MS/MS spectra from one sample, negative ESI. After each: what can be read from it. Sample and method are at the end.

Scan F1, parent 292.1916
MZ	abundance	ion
59.0137	5	C2H3O2-
71.0138	1
121.1023	2
152.9178	1
156.1392	100	C9H18NO- from *NC(=O)CCCCCCCC
157.1427	4
171.1022	4
200.1286	4
220.1463	5
221.1544	10	C14H21O2- loss of C3H5NO
233.1034	1
236.1049	7
275.2011	5
Which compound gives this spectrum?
Likely Nonivamide, CCCCCCCCC(=O)NCc1ccc(O)c(OC)c1 (C17H27NO3, [M-H]-). Confidence 0.74. Collision energy 27.5.
Ranked candidates for C17H27NO3 [M-H]-: 74% Nonivamide, CCCCCCCCC(=O)NCc1ccc(O)c(OC)c1; 16% Nordihydrocapsaicin, COc1cc(CNC(=O)CCCCCC(C)C)ccc1O; 10% not listed

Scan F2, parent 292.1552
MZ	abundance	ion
55.0187	3
59.0137	3
60.9929	7	CHO3-
71.0502	5	C4H7O-
79.0555	2
87.0088	3
120.0817	4
134.0975	87	C9H12N-
146.0977	5	C10H12N-
148.1126	6	C10H14N-
152.9172	3
160.0762	4
174.1285	11	C12H16N-
184.1125	3
186.1285	63	C13H16N-
187.1322	3
189.1158	25	C12H15NO-•
190.1238	22	C12H16NO-
204.1391	89	C13H18NO- loss of C3H4O3
205.1424	5
212.1443	11	C15H18N- loss of CH4O4
221.1543	3
230.1546	100
231.1581	7
248.1288	57
248.1651	7
249.1315	6
292.1549	23	C16H22NO4- (precursor)
Which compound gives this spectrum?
C16H22NO4-; most likely C16H23NO4 as [M-H]-. No structure assigned. Confidence 1.00. Collision energy 27.5.

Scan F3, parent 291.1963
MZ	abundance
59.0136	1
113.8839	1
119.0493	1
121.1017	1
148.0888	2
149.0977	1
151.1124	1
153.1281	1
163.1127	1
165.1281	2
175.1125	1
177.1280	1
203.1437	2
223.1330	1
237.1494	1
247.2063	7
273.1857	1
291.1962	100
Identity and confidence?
Precursor loses H2O to 273.1857, CO2 to 247.2063, C5H8 to 223.1330. Small ions: 149.0977 C10H13O-, 148.0888 C8H10N3-, 59.0136 C2H3O2-. Collision energy 27.5.

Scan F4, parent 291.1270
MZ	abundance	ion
120.9965	100	C3H5O3S-
121.9998	1
Best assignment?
Tentative composition C13H23O5S-. Confidence 0.81. Collision energy 27.5.

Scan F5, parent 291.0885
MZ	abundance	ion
59.0137	2
85.0294	2
87.0087	1
93.0345	1
96.9602	1
117.0347	2
119.0502	100	C8H7O-
120.0537	5
120.9966	7
145.0294	6	C9H5O2-
159.0848	33
163.0399	92	C9H7O3-
164.0432	5
203.0743	3
229.0900	1
247.1018	3
273.0772	2
291.0898	39	C15H15O6- (precursor)
Which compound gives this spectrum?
C15H15O6-; most likely C15H16O6 as [M-H]-. No structure assigned. Confidence 0.74. Collision energy 27.5.
Ranked candidates for C15H16O6 [M-H]-: 6% O=C(C=Cc1ccc(O)cc1)OC1C(O)C=CC(O)C1O (in silico); 4% O=C(C=Cc1ccc(O)cc1)OC1C=CC(O)C(O)C1O (in silico); 90% not listed

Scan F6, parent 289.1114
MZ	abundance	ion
69.2503	2
79.9572	1
96.9600	100	HO4S-
289.1113	25	C13H21O5S- (precursor)
Annotation?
C13H21O5S-; most likely C13H22O5S as [M-H]-. No structure assigned. Confidence 0.99. Collision energy 27.5.

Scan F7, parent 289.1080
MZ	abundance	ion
59.0138	1
79.0554	1
119.0864	4
147.0813	6	C10H11O-
148.0171	1
159.0452	2
161.9958	1
165.0923	1
175.0766	6	C11H11O2-
177.0191	1
185.0610	1
187.0761	3
193.0870	3
203.0712	53	C12H11O3- loss of C4H6O2
204.0742	3
211.1346	1
215.0696	1
231.0660	24	C13H11O4- loss of C3H6O
232.0694	2
259.0609	100
260.0641	7
273.0756	1
274.0844	85	C15H14O5-•
275.0877	6
289.1080	73	C16H17O5- (precursor)
Best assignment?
C16H17O5-; most likely C16H18O5 as [M-H]-. No structure assigned. Confidence 0.99. Collision energy 27.5.

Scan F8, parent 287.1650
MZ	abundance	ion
59.0138	3
61.9884	1
97.0655	1
102.0472	3
115.0551	5	C9H7-
117.0709	100	C9H9-
118.0743	4
119.0865	2
123.0817	1
125.0971	12	C8H13O-
143.0503	2
243.1748	2
269.1540	1
287.1649	85	C18H23O3- (precursor)
Annotation?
A weak lead: FA 18:6;O, C18H24O3, [M-H]-. Confidence 0.69. Collision energy 27.5.

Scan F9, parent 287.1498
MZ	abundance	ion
59.0138	8	C2H3O2-
61.9883	4
75.0088	1
83.0501	8	C5H7O-
87.9040	1
93.0347	3
95.0500	3
96.9599	6
97.0658	28	C6H9O-
109.0660	2
133.1023	5	C10H13-
149.0972	4	C10H13O-
151.1127	100	C10H15O-
152.1163	6
183.1388	35	C11H19O2-
195.1026	4
227.1270	3
255.1234	89
256.1264	7
287.1465	14
Identity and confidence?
C14H23O6-; most likely C14H24O6 as [M-H]-. No structure assigned. Confidence 0.87. Collision energy 27.5.

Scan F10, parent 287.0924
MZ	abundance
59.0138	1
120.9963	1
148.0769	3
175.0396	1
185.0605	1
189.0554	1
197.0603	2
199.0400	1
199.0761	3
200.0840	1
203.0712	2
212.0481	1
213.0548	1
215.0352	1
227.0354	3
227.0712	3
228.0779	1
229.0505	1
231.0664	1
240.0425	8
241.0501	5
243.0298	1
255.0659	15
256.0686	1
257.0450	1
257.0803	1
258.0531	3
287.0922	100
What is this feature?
Ion formula C16H15O5-; adduct and structure open. Collision energy 27.5.

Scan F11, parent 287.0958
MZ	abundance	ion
79.9573	1
96.9600	100	HO4S-
161.0243	1
173.0454	1
287.0956	14	C13H19O5S- (precursor)
Which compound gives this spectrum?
C13H19O5S-; most likely C13H20O5S as [M-H]-. No structure assigned. Confidence 0.89. Collision energy 27.5.

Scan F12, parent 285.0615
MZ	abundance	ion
59.0137	2
71.0139	1
81.0345	1
93.0345	1
108.0217	100	C6H4O2-•
109.0299	15	C6H5O2-
121.0295	1
123.0450	4	C7H7O2-
151.0399	1
152.0114	62	C7H4O4-•
152.9173	2
153.0193	31	C7H5O4-
154.0226	1
163.0389	1
165.0195	1
173.0451	3
285.0612	67	C12H13O8- (precursor)
Best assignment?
[M-H]- of C12H14O8; a weak lead is O=C(O)c1cc(OC2OCC(O)C(O)C2O)ccc1O or something close to it. Confidence 0.53. Collision energy 27.5.
Ranked candidates for C12H14O8 [M-H]-: 41% O=C(O)c1cc(OC2OCC(O)C(O)C2O)ccc1O; 4% 2,3-dihydroxybenzoic acid, O=C(O)c1cccc(OC2OCC(O)C(O)C2O)c1O; 55% not listed

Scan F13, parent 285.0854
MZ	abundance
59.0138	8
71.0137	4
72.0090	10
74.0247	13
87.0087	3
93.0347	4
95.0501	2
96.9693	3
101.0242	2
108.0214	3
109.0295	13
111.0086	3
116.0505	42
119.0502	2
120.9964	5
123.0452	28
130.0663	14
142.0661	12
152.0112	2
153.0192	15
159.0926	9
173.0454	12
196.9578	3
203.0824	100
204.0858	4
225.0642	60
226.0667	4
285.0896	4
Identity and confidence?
Precursor loses C2H4O2 to 225.0642. Small ions: 159.0926 C10H11N2-, 142.0661 C10H8N-, 130.0663 C9H8N-, 123.0452 C7H7O2-, 116.0505 C8H6N-, 109.0295 C6H5O2-, 74.0247 C2H4NO2-, 72.0090 C2H2NO2-, 59.0138 C2H3O2-. Collision energy 27.5.

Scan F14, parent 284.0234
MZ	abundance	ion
59.0138	2
72.9930	8	C2HO3-
79.9574	8
80.9650	1
96.9603	4	HO4S-
116.0506	14	C8H6N-
128.0506	6	C9H6N-
130.0662	5	C9H8N-
132.0455	1
142.0662	46	C10H8N-
143.0696	3
144.0457	2
155.0820	1
158.0610	35	C10H8NO-
159.0643	2
172.0402	1
186.0560	15	C11H8NO2- loss of H2O4S
191.0548	1
204.0665	74	C11H10NO3- from *n1cc(CC(O)C(=O)O)c2ccccc21
205.0694	4
210.0228	10	C9H8NO3S- from *Cc1cn(S(=O)(=O)O)c2ccccc12
222.0228	19	C10H8NO3S- loss of CH2O3
238.0171	2
284.0233	100	C11H10NO6S- (precursor)
What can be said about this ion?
Likely 2-hydroxy-3-(1-sulfoindol-3-yl)propanoic acid, O=C(O)C(O)Cc1cn(S(=O)(=O)O)c2ccccc12 (C11H11NO6S, [M-H]-). Confidence 0.74. Collision energy 27.5.
Ranked candidates for C11H11NO6S [M-H]-: 74% 2-hydroxy-3-(1-sulfoindol-3-yl)propanoic acid, O=C(O)C(O)Cc1cn(S(=O)(=O)O)c2ccccc12; 26% not listed

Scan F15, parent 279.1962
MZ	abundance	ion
54.0714	1
59.0137	6	C2H3O2-
96.9598	2
107.0866	30	C8H11-
125.0973	2
127.1130	2
163.1495	3
171.1027	78	C9H15O3-
172.1058	5
185.1187	2
217.1956	6
235.1698	2
261.1856	100
262.1895	8
279.1966	56	C17H27O3- (precursor)
Best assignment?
Ion formula C17H27O3-; adduct and structure open. Confidence 1.00. Collision energy 27.5.

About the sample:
Species named by the depositors: Calystegia hederacea
Instrument: Q Exactive
Title: Reference metabolome of Calystegia hederacea, several tissues, redundant spectra removed
